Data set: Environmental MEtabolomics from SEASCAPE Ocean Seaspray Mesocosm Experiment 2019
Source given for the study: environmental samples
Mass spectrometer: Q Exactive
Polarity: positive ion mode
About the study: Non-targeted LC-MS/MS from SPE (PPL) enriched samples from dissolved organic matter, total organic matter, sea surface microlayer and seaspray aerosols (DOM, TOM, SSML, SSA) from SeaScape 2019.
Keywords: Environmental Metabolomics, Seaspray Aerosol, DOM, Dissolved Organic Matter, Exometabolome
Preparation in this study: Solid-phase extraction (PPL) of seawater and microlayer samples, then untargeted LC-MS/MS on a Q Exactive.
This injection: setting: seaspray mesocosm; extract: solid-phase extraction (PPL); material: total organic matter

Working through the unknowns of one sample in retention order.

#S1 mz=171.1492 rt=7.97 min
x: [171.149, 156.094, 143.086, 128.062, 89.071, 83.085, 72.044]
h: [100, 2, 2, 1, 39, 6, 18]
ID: Likely formula C9H18N2O ([M+H]+, ion C9H19N2O+).
Possible structures for C9H18N2O [M+H]+ (probability): 3-Cyclohexyl-1,1-dimethylurea, CN(C)C(=O)NC1CCCCC1: 0.28; other: 0.72
Annotated peaks: 72.044: C3H6NO+; 83.085: C6H11+; 89.071: C3H9N2O+; 171.149: precursor

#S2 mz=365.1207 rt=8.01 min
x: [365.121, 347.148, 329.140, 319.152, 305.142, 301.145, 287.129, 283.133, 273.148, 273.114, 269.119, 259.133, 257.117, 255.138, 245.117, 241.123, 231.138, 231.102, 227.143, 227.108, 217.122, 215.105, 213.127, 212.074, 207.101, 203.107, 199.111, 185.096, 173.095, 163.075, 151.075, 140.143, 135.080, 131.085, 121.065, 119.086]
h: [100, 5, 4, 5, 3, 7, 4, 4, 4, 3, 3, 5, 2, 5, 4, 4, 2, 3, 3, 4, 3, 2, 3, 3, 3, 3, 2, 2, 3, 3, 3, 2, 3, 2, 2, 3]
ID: Ion formula probably C16H22NaO8+. A better scan would help confirm this.

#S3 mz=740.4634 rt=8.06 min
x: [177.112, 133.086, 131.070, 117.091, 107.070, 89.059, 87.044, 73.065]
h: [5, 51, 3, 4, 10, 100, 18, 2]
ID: [M+NH4]+ of C32H66O17, probably HO-PEG16-OH, OCCOCCOCCOCCOCCOCCOCCOCCOCCOCCOCCOCCOCCOCCOCCOCCO.
Possible structures for C32H66O17 [M+NH4]+ (probability): HO-PEG16-OH, OCCOCCOCCOCCOCCOCCOCCOCCOCCOCCOCCOCCOCCOCCOCCOCCO: 0.84; other: 0.16
Annotated peaks: 87.044: C4H7O2+; 89.059: C4H9O2+; 107.070: C4H11O3+; 133.086: C6H13O3+; 177.112: C8H17O4+

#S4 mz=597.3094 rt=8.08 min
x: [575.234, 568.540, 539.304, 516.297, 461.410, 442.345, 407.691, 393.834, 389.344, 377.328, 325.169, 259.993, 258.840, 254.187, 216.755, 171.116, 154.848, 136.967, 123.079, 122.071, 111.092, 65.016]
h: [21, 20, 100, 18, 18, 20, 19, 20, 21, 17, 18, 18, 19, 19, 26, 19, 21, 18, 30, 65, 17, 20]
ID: Composition C25H50NaO14+; not identified further. Another ion of the same compound would help confirm this.

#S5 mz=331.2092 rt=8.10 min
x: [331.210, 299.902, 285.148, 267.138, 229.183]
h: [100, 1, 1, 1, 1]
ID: Composition C15H32NaO6+; not identified further. Another ion of the same compound would help confirm this.

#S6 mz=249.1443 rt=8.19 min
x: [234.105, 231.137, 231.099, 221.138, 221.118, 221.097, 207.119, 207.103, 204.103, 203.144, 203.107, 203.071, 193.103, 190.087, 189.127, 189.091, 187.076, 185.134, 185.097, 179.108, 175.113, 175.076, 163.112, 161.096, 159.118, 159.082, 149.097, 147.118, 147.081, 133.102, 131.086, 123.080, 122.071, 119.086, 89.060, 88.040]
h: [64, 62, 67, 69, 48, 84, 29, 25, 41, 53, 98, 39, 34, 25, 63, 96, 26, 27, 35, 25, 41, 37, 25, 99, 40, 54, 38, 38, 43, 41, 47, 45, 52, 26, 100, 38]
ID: Ion formula probably C10H21N2O5+. A better scan would help confirm this.

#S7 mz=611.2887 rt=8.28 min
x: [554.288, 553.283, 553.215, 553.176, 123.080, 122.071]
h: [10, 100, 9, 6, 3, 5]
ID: [M+Na]+ of C25H48O15; best candidate, uncertain: COC(=O)COCCOCCOCCOCCOCCOCCOCCOCCOCCOCCOCC(=O)O. Another ion of the same compound would help confirm this.
Annotated peaks: 553.283: C23H46NaO13+

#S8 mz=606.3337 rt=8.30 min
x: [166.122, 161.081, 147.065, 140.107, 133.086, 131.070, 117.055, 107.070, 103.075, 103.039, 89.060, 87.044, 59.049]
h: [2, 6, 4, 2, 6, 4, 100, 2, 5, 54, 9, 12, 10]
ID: [M+NH4]+ of C25H48O15, probably COC(=O)COCCOCCOCCOCCOCCOCCOCCOCCOCCOCCOCC(=O)O. Likely class: Carboxylic acids and derivatives.
Possible structures for C25H48O15 [M+NH4]+ (probability): COC(=O)COCCOCCOCCOCCOCCOCCOCCOCCOCCOCCOCC(=O)O: 0.71; other: 0.29
Annotated peaks: 59.049: C3H7O+; 87.044: C4H7O2+; 89.060: C4H9O2+; 103.039: C4H7O3+; 103.075: C5H11O2+; 117.055: C5H9O3+; 131.070: C6H11O3+; 133.086: C6H13O3+; 161.081: C7H13O4+

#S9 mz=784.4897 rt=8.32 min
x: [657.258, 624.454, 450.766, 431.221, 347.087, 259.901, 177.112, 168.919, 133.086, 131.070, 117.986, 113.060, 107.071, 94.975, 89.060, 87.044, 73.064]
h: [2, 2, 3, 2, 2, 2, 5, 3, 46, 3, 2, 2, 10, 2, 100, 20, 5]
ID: [M+NH4]+ of C34H70O18, probably HO-PEG17-OH, OCCOCCOCCOCCOCCOCCOCCOCCOCCOCCOCCOCCOCCOCCOCCOCCOCCO. Likely class: Organooxygen compounds.
Possible structures for C34H70O18 [M+NH4]+ (probability): HO-PEG17-OH, OCCOCCOCCOCCOCCOCCOCCOCCOCCOCCOCCOCCOCCOCCOCCOCCOCCO: 0.85; other: 0.15
Annotated peaks: 73.064: C4H9O+; 87.044: C4H7O2+; 89.060: C4H9O2+; 107.071: C4H11O3+; 133.086: C6H13O3+; 177.112: C8H17O4+

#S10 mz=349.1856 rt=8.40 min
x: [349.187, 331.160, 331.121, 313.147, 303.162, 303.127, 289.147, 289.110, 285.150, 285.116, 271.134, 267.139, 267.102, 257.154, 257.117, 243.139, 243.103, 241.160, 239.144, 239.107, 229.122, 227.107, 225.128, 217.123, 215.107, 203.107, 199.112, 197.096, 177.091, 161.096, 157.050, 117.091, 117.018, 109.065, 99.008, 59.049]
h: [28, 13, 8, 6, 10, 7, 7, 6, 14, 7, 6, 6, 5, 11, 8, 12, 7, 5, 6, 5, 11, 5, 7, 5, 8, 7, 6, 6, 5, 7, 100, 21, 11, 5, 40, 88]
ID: Likely formula C16H28O8 ([M+H]+, ion C16H29O8+).
Annotated peaks: 59.049: C3H7O+; 99.008: C4H3O3+; 109.065: C7H9O+; 117.018: C4H5O4+; 117.091: C6H13O2+; 157.050: C7H9O4+; 161.096: C11H13O+; 177.091: C11H13O2+; 199.112: C14H15O+; 203.107: C13H15O2+; 215.107: C14H15O2+; 217.123: C14H17O2+; 229.122: C15H17O2+; 349.187: precursor

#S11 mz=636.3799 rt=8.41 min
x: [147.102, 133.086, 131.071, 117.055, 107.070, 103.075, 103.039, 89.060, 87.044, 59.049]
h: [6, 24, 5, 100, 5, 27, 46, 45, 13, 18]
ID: [M+NH4]+ of C27H54O15, probably COC(=O)COCCOCCOCCOCCOCCOCCOCCOCCOCCOCCOCCOCCO.
Possible structures for C27H54O15 [M+NH4]+ (probability): COC(=O)COCCOCCOCCOCCOCCOCCOCCOCCOCCOCCOCCOCCO: 0.71; O=C(O)CCOCCOCCOCCOCCOCCOCCOCCOCCOCCOCCOCCOCCO: 0.06; other: 0.23
Annotated peaks: 59.049: C3H7O+; 87.044: C4H7O2+; 89.060: C4H9O2+; 103.039: C4H7O3+; 103.075: C5H11O2+; 107.070: C4H11O3+; 117.055: C5H9O3+; 131.071: C6H11O3+; 133.086: C6H13O3+; 147.102: C7H15O3+

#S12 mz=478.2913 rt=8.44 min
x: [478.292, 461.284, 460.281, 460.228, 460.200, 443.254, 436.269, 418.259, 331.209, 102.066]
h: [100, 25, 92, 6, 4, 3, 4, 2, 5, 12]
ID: Likely formula C25H39N3O6 ([M+H]+, ion C25H40N3O6+).
Annotated peaks: 102.066: C3H8N3O+; 436.269: C24H38NO6+; 460.281: C25H38N3O5+; 478.292: precursor

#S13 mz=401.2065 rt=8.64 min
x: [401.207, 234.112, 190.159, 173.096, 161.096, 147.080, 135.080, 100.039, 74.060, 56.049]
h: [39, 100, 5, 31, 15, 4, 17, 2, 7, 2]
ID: Likely formula C22H28N2O5 ([M+H]+, ion C22H29N2O5+).
Possible structures for C22H28N2O5 [M+H]+ (probability): CC(Cc1ccc(OCC2CNC(=O)O2)cc1)NCC(O)COc1ccccc1 (in silico): 0.20; other: 0.80
Annotated peaks: 74.060: C3H8NO+; 135.080: C9H11O+; 147.080: C10H11O+; 161.096: C11H13O+; 173.096: C12H13O+; 190.159: C13H20N+; 234.112: C13H16NO3+; 401.207: precursor

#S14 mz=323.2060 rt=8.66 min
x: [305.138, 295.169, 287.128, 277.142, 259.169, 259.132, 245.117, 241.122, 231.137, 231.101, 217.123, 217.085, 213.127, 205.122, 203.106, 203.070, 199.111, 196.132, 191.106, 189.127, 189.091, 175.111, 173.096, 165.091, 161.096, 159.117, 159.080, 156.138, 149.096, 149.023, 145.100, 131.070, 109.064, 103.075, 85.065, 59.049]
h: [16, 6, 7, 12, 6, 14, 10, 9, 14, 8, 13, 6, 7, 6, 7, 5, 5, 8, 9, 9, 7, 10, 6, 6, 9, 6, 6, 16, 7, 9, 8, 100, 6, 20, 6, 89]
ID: Likely formula C15H30O7 ([M+H]+, ion C15H31O7+).
Possible structures for C15H30O7 [M+H]+ (probability): CC(O)COC(C)COC(C)COC(C)COC(C)C(=O)O (in silico): 0.14; other: 0.86
Annotated peaks: 59.049: C3H7O+; 85.065: C5H9O+; 103.075: C5H11O2+; 109.064: C7H9O+; 131.070: C6H11O3+; 145.100: C11H13+; 149.096: C10H13O+; 159.080: C11H11O+; 159.117: C12H15+; 161.096: C11H13O+; 165.091: C10H13O2+; 173.096: C12H13O+; 175.111: C12H15O+; 189.127: C13H17O+; 191.106: C12H15O2+; 205.122: C13H17O2+

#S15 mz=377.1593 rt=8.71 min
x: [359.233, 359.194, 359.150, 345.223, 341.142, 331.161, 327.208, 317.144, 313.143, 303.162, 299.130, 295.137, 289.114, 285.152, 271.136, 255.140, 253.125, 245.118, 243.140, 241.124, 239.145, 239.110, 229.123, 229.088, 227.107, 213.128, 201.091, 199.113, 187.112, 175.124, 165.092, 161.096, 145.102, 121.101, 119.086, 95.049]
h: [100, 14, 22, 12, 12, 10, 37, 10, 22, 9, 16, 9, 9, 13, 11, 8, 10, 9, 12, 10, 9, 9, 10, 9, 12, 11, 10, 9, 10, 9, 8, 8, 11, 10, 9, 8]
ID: Precursor loses H2O to 359.150, CH2O2 + H2O to 313.143. By mass alone: 121.101 C9H13+, 95.049 C6H7O+.

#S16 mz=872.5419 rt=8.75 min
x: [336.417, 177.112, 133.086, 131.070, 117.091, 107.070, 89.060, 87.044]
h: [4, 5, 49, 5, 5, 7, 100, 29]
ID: [M+NH4]+ of C38H78O20, probably OCCOCCOCCOCCOCCOCCOCCOCCOCCOCCOCCOCCOCCOCCOCCOCCOCCOCCOCCO. Likely class: Organooxygen compounds.
Possible structures for C38H78O20 [M+NH4]+ (probability): OCCOCCOCCOCCOCCOCCOCCOCCOCCOCCOCCOCCOCCOCCOCCOCCOCCOCCOCCO: 0.73; other: 0.27
Annotated peaks: 87.044: C4H7O2+; 89.060: C4H9O2+; 107.070: C4H11O3+; 117.091: C6H13O2+; 131.070: C6H11O3+; 133.086: C6H13O3+; 177.112: C8H17O4+
